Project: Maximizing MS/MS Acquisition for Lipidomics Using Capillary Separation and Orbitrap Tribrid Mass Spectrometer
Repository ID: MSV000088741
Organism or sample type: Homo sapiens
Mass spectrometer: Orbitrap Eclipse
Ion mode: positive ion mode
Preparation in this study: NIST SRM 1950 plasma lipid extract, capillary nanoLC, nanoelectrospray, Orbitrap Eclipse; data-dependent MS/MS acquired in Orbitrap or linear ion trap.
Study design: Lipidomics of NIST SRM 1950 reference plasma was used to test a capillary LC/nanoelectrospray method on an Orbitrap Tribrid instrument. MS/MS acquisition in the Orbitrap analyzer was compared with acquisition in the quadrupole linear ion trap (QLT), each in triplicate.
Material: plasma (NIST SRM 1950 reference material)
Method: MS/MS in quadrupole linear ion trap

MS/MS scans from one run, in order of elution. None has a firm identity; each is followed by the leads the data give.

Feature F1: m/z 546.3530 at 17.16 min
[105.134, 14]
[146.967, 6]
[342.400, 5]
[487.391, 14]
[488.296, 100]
Composition C26H54NNaO7P+; not identified further. This scan alone may not settle the call. Some main peaks are unassigned, so the spectrum may be mixed.

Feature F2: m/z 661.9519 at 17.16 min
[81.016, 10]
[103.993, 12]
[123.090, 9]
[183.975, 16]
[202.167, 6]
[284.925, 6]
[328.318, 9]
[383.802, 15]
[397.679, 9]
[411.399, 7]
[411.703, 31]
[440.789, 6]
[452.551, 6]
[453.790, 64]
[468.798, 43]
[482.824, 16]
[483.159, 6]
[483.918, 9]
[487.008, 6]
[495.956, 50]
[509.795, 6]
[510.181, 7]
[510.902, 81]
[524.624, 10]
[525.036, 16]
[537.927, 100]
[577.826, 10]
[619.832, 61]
Reads as inorganic or metal-containing ion.

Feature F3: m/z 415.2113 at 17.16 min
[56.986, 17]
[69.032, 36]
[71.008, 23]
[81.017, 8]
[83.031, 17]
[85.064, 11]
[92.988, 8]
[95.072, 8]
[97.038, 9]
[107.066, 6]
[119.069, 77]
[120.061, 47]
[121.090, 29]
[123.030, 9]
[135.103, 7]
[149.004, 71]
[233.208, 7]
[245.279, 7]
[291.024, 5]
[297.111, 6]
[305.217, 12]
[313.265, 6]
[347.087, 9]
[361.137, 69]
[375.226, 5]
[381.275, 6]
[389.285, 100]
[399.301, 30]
Ion formula probably C24H31O6+. Some main peaks are unassigned, so the spectrum may be mixed.

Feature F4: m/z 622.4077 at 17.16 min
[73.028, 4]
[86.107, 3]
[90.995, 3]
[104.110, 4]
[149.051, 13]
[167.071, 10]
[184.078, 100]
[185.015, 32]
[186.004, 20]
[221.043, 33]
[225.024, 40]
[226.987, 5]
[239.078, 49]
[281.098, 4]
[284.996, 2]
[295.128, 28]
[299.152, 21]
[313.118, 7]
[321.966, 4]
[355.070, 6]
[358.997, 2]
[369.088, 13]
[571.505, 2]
Ion formula probably C31H61NO9P+.

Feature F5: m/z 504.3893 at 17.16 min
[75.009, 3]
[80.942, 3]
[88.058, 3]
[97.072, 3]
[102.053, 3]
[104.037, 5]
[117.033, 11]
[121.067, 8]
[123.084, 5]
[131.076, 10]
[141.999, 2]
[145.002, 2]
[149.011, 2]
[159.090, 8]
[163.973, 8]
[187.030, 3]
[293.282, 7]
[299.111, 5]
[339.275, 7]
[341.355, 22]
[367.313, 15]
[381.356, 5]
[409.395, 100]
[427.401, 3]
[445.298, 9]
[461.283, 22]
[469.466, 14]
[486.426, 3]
Composition C27H54NO7+; not identified further. This scan alone may not settle the call.

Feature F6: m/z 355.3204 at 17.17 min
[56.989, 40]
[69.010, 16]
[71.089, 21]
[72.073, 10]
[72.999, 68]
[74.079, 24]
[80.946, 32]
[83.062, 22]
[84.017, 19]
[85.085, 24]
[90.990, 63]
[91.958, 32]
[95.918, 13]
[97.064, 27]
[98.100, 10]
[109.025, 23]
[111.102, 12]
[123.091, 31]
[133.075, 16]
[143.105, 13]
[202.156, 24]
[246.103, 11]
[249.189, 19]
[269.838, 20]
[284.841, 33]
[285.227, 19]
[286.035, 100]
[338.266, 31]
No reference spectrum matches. Formula: undetermined.

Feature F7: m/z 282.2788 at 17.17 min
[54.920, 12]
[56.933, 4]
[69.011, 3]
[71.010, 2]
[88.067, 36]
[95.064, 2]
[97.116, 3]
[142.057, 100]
Ion formula probably C18H36NO+. This scan alone may not settle the call. Some main peaks are unassigned, so the spectrum may be mixed.

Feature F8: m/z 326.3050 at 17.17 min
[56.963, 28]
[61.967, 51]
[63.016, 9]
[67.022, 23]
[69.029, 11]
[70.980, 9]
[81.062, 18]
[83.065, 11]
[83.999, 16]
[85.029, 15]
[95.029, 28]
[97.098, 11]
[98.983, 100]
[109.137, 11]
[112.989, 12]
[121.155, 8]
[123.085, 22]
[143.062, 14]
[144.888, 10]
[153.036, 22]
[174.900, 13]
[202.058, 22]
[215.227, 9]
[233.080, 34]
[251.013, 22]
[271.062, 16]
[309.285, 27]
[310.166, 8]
Ion formula probably C20H40NO2+. Some main peaks are unassigned, so the spectrum may be mixed.

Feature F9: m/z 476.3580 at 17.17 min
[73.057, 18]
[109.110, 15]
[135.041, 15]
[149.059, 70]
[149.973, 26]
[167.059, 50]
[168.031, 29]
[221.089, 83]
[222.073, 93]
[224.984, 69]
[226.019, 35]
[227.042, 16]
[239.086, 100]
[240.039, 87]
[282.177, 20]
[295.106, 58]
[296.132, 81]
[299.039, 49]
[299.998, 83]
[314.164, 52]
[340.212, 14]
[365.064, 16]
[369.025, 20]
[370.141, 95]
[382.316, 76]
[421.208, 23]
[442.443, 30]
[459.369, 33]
Reads as siloxane background ion. This scan alone may not settle the call.

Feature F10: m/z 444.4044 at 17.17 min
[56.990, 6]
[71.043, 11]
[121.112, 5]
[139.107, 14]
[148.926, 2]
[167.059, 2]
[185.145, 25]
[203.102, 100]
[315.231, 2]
Composition C26H54NO4+; not identified further. This scan alone may not settle the call. Some main peaks are unassigned, so the spectrum may be mixed.

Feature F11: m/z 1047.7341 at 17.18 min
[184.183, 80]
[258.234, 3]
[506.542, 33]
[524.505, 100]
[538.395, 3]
Composition C52H109N2O14P2+; not identified further. This scan alone may not settle the call.

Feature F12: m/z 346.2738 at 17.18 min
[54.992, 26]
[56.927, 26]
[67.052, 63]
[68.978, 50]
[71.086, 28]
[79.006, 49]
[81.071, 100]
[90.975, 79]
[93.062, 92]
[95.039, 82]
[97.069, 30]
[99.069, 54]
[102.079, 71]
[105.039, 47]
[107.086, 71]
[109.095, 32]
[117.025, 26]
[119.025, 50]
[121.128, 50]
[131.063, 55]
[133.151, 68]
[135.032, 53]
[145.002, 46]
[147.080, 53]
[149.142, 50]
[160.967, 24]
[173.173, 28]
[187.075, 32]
Ion formula probably C22H36NO2+. Some main peaks are unassigned, so the spectrum may be mixed.

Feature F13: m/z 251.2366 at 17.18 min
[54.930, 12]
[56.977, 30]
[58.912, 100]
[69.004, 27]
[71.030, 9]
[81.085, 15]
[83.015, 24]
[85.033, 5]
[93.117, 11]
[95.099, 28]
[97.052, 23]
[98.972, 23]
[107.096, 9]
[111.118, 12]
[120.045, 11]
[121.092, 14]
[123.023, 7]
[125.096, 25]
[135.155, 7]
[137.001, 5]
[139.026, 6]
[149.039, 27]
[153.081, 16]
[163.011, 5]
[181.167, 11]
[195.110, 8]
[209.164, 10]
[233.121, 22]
Ion formula probably C17H31O+. This scan alone may not settle the call. Some main peaks are unassigned, so the spectrum may be mixed.

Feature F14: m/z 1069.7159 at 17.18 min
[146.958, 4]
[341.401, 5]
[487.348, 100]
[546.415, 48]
Composition C52H108N2NaO14P2+; not identified further. This scan alone may not settle the call.
Peak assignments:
146.958 C2N2O4P+

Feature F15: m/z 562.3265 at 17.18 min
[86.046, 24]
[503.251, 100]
A weak lead: LPC 18:0, C26H54NO7P, [M+K]+. This scan alone may not settle the call.
Peak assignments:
503.251 C23H45KO7P+

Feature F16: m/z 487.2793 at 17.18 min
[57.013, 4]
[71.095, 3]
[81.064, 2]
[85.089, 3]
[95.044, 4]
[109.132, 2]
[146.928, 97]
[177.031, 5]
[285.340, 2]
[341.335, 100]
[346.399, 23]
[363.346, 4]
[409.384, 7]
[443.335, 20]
Ion formula probably C23H45NaO7P+. This scan alone may not settle the call.

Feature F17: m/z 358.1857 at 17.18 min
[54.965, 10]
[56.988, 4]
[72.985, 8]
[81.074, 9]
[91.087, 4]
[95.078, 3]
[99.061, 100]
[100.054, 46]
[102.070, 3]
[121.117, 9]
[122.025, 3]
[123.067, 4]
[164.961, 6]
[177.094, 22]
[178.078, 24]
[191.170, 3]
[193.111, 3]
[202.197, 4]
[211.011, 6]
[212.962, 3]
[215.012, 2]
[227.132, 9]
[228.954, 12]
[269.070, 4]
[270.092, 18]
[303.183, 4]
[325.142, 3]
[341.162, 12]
Ion formula probably C17H28NO7+. This scan alone may not settle the call. Some main peaks are unassigned, so the spectrum may be mixed.

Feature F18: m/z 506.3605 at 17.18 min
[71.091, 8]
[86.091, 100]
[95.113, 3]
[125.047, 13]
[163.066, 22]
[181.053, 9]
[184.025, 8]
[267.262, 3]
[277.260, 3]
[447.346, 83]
Ion formula probably C26H53NO6P+.
Peak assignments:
125.047 C6H7NO2+•

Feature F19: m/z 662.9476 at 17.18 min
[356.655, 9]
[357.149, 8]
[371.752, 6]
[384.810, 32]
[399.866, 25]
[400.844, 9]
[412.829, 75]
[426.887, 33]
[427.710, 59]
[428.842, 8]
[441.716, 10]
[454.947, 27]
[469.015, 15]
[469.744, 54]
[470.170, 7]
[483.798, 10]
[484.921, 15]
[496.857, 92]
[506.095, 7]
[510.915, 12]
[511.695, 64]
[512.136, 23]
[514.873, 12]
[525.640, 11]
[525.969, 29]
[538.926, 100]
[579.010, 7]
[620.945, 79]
Reads as inorganic or metal-containing ion.
